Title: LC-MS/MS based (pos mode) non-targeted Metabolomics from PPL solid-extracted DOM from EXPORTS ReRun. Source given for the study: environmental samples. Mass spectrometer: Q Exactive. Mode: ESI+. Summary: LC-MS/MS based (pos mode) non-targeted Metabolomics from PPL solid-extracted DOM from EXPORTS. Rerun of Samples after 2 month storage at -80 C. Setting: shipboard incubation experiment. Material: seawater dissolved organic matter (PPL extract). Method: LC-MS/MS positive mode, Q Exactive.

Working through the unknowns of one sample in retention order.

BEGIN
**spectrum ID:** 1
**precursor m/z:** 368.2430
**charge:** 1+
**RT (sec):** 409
57.071[11] C4H9+
74.097[100] C4H12N+
93.070[5] C7H9+
145.102[4] C11H13+
218.142[16]
END
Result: Ion formula probably C20H34NO5+. Confidence 0.85.

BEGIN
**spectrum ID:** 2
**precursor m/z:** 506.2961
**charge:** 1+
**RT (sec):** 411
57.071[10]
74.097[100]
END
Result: Low-mass fragments fit 74.097 C4H12N+. Tentative formulas, best first: C24H44NO10+, score 0.60. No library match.

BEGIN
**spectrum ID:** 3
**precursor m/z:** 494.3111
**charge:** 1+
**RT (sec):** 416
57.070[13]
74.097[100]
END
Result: Tentative formulas, best first: C27H44NO7+, score 0.57. Under C27H44NO7+: fragment formulas: 74.097 C4H12N+, 57.070 C4H9+. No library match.

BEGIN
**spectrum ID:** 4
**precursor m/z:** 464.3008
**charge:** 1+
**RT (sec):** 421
57.071[11] C4H9+
74.097[100] C4H12N+
217.053[13]
END
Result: Ion formula probably C26H42NO6+. This scan alone may not settle the call. Confidence 0.74.

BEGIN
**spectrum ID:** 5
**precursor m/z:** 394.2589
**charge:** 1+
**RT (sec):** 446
57.070[6] C4H9+
74.097[100] C4H12N+
170.154[7] C10H20NO+
198.149[12] C11H20NO2+
206.111[7]
234.106[10]
321.211[7]
END
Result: Ion formula probably C22H36NO5+. Confidence 0.69.

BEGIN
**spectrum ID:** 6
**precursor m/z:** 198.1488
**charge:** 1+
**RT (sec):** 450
71.086[31] C5H11+
85.065[6] C5H9O+
88.113[16] C5H14N+
111.044[4] C6H7O2+
152.143[7] C10H18N+
170.154[100] C10H20NO+
198.149[18] precursor
END
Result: Tentatively 6-oxo-6-(pentylamino)hexanoic acid, CCCCCNC(=O)CCCCC(=O)O or a related isomer (C11H21NO3, [M+H-H2O]+). Confidence 0.51.
Structure candidates for C11H21NO3 [M+H-H2O]+, most likely first: 6-oxo-6-(pentylamino)hexanoic acid, CCCCCNC(=O)CCCCC(=O)O, p=24%; 6-(2-methylbutylamino)-6-oxohexanoic acid, CCC(C)CNC(=O)CCCCC(=O)O, p=16%; 6-(3-methylbutylamino)-6-oxohexanoic acid, CC(C)CCNC(=O)CCCCC(=O)O, p=5%; none of these, p=55%

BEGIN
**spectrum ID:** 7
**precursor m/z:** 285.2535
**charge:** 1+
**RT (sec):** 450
71.086[10] C5H11+
85.065[6] C5H9O+
88.113[22] C5H14N+
170.154[87] C10H20NO+
197.164[6] C11H21N2O+
198.149[100] C11H20NO2+
285.254[6] precursor
END
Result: [M+H]+ of C16H32N2O2; best candidate, uncertain: N,N'-dipentylhexanediamide, CCCCCNC(=O)CCCCC(=O)NCCCCC. Confidence 0.59.
Structure candidates for C16H32N2O2 [M+H]+, most likely first: N,N'-dipentylhexanediamide, CCCCCNC(=O)CCCCC(=O)NCCCCC, p=59%; N,N'-bis(3-methylbutyl)hexanediamide, CC(C)CCNC(=O)CCCCC(=O)NCCC(C)C, p=6%; none of these, p=35%

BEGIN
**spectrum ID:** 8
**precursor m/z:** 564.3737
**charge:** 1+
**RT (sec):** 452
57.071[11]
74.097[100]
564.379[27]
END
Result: Low-mass fragments fit 74.097 C4H12N+. Tentative formulas, best first: C28H54NO10+, score 0.43. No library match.
